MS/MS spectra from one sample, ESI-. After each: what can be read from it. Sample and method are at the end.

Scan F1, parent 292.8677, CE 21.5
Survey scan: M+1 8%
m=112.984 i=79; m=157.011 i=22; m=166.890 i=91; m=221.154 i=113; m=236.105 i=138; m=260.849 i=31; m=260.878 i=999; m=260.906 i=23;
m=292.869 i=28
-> Reads as inorganic or metal-containing ion. Confidence 0.80. It comes off at 2117 s.

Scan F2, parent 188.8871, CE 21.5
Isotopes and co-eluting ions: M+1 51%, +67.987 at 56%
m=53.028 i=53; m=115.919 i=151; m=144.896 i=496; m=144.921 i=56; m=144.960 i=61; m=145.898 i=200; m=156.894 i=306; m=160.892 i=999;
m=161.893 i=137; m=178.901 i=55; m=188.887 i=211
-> Reads as inorganic or metal-containing ion. Confidence 0.80. It comes off at 2118 s.

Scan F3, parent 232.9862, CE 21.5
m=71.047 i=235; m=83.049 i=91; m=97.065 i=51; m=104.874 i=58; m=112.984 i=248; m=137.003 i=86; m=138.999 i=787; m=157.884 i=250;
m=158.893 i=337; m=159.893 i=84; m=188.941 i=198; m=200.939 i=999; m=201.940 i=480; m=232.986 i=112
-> Reads as inorganic or metal-containing ion. Confidence 0.80. The spectrum may be mixed. It comes off at 2118 s.

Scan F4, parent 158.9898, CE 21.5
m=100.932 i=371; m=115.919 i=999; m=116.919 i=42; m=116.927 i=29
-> Reads as inorganic or metal-containing ion. Confidence 0.80. The spectrum may be mixed. It comes off at 2118 s.

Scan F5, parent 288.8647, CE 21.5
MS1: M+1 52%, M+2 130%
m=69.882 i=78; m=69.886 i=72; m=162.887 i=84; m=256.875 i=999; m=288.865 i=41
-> Reads as inorganic or metal-containing ion. This scan alone may not settle the call. Confidence 0.78. It comes off at 2119 s.

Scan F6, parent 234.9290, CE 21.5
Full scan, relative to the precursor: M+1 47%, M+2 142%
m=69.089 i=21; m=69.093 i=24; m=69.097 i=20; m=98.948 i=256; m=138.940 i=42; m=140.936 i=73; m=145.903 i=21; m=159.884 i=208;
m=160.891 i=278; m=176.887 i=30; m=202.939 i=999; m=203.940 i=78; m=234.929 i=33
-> Reads as inorganic or metal-containing ion. Confidence 0.80. It comes off at 2119 s.

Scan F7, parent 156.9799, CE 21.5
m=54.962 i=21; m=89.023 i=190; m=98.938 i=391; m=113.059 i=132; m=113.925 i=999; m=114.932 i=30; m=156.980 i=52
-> Reads as inorganic or metal-containing ion. Confidence 0.80. It comes off at 2119 s.

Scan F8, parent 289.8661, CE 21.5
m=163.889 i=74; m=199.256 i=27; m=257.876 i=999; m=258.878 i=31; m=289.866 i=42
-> Reads as inorganic or metal-containing ion. This scan alone may not settle the call. Confidence 0.78. It comes off at 2119 s.

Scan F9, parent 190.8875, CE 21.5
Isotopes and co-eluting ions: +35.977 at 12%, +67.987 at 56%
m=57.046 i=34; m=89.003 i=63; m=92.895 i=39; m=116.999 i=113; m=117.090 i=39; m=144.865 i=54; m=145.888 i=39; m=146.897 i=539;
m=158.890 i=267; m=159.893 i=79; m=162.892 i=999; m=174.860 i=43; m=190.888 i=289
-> Reads as inorganic or metal-containing ion. Confidence 0.80. It comes off at 2119 s.

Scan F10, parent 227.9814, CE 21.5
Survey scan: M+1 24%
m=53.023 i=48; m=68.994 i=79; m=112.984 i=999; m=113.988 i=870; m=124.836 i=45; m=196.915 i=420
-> Reads as inorganic or metal-containing ion. Confidence 0.80. It comes off at 2120 s.

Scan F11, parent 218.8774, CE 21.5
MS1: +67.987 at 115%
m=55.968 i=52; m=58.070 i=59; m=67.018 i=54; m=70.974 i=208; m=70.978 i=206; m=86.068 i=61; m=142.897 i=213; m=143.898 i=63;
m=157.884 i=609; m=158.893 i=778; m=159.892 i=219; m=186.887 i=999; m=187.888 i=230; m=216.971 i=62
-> Reads as inorganic or metal-containing ion. Confidence 0.80. It comes off at 2120 s.

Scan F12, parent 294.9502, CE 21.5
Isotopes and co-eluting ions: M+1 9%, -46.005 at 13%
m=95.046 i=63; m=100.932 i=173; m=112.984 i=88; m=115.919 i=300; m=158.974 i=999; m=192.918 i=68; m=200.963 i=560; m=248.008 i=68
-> Reads as inorganic or metal-containing ion. Confidence 0.80. It comes off at 2120 s.

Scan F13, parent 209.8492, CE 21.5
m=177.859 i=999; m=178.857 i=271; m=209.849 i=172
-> Reads as inorganic or metal-containing ion. This scan alone may not settle the call. Confidence 0.78. It comes off at 2121 s.

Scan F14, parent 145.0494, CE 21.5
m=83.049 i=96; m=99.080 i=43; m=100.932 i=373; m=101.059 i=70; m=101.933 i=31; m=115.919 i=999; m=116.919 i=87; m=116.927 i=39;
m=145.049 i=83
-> Reads as inorganic or metal-containing ion. Confidence 0.80. The spectrum may be mixed. It comes off at 2122 s.

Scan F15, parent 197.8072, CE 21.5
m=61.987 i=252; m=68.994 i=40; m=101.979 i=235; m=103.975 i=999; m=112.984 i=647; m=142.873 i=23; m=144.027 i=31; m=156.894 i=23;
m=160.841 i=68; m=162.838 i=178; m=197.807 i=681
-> Reads as inorganic or metal-containing ion. Confidence 0.80. The spectrum may be mixed. It comes off at 2122 s.

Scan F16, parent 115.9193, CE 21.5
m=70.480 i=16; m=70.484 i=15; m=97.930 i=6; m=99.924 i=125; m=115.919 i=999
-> Reads as inorganic or metal-containing ion. This scan alone may not settle the call. Confidence 0.78. It comes off at 2123 s.

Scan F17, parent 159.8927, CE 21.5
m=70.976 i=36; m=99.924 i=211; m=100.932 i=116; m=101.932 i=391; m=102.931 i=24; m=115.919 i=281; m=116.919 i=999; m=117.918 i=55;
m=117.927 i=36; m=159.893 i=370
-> Reads as inorganic or metal-containing ion. Confidence 0.80. The spectrum may be mixed. It comes off at 2124 s.

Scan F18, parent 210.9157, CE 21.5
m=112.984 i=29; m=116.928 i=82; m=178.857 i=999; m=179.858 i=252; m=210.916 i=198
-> Reads as inorganic or metal-containing ion. Confidence 0.80. The spectrum may be mixed. It comes off at 2124 s.

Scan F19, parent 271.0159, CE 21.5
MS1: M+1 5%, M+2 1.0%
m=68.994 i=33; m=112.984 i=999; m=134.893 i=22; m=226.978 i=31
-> Reads as inorganic or metal-containing ion. Confidence 0.80. It comes off at 2124 s.

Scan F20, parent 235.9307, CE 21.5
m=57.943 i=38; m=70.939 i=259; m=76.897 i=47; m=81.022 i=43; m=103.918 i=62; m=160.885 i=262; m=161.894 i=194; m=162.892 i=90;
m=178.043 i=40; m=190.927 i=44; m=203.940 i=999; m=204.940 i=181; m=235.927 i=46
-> Reads as inorganic or metal-containing ion. Confidence 0.80. It comes off at 2124 s.

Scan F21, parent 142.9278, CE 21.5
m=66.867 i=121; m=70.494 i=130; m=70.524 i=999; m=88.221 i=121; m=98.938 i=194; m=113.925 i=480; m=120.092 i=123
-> Reads as inorganic or metal-containing ion. This scan alone may not settle the call. Confidence 0.78. The spectrum may be mixed. It comes off at 2125 s.

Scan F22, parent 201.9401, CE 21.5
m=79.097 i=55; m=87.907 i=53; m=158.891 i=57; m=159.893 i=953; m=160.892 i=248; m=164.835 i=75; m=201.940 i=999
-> Reads as inorganic or metal-containing ion. Confidence 0.80. It comes off at 2125 s.

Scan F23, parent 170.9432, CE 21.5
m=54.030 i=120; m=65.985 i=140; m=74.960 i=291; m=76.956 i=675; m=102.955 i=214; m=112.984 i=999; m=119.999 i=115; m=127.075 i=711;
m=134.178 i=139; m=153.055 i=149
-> Reads as inorganic or metal-containing ion. Confidence 0.80. The spectrum may be mixed. It comes off at 2126 s.

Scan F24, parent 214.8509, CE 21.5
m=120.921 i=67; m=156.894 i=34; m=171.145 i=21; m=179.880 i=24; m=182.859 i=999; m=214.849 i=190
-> Reads as inorganic or metal-containing ion. This scan alone may not settle the call. Confidence 0.78. The spectrum may be mixed. It comes off at 2126 s.

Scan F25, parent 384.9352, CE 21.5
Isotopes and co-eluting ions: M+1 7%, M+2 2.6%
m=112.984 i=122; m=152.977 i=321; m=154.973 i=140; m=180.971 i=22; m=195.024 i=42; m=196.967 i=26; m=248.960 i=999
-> Reads as inorganic or metal-containing ion. Confidence 0.80. It comes off at 2127 s.

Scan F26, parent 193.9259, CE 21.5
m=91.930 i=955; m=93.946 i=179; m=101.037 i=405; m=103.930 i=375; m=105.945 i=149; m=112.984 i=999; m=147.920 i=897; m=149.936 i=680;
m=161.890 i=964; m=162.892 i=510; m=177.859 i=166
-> Reads as inorganic or metal-containing ion. Confidence 0.80. The spectrum may be mixed. It comes off at 2127 s.

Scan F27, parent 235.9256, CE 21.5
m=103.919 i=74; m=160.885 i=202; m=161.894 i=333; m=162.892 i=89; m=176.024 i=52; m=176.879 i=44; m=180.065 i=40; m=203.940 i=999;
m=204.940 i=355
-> Reads as inorganic or metal-containing ion. Confidence 0.80. The spectrum may be mixed. It comes off at 2127 s.

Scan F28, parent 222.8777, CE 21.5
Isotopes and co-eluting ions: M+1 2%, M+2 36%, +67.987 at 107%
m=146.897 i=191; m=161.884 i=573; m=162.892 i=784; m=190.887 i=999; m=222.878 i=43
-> Reads as inorganic or metal-containing ion. Confidence 0.80. It comes off at 2128 s.

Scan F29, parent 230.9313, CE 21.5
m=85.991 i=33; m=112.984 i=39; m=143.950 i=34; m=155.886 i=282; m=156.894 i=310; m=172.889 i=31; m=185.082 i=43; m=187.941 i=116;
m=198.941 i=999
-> Reads as inorganic or metal-containing ion. Confidence 0.80. It comes off at 2128 s.

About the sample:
Species: Solanum lycopersicum
MS platform: Thermo Q Exactive Plus Orbitrap
Strain: Moneymaker
Material: roots
Treatment: hypoxia (48 h waterlogging)
Extract: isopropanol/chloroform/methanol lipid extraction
Method: C30 reversed phase, negative mode
This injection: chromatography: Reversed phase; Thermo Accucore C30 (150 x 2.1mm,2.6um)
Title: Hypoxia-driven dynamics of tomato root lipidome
